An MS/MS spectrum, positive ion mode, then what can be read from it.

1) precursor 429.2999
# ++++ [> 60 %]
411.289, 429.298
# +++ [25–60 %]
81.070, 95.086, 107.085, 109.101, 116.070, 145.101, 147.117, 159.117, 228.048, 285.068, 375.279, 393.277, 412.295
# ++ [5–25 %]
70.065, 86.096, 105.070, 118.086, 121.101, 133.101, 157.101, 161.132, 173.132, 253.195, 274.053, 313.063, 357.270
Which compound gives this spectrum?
Neutral losses: H2O to 411.289, 2 H2O to 393.277. Low-mass fragments fit 173.132 C13H17+, 161.132 C12H17+, 159.117 C12H15+, 157.101 C12H13+, 147.117 C11H15+, 145.101 C11H13+, 133.101 C10H13+, 118.086 C5H12NO2+, 116.070 C5H10NO2+, 109.101 C8H13+, 107.085 C8H11+, 105.070 C8H9+, 95.086 C7H11+, 86.096 C5H12N+, 81.070 C6H9+, 70.065 C4H8N+. Commonly read as 86.096 (leucine or isoleucine immonium), 70.065 (proline immonium), though other structures fit. It comes off at 3.7 min.

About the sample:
Source: Mus musculus
Instrument: Q Exactive
Study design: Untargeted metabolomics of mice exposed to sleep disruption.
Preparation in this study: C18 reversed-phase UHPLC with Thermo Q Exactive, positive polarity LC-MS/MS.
Treatment: sleep disruption (group not specified)
Method: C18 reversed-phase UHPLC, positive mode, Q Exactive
Strain: C57BL/6N
Project: ONR MouseStudy
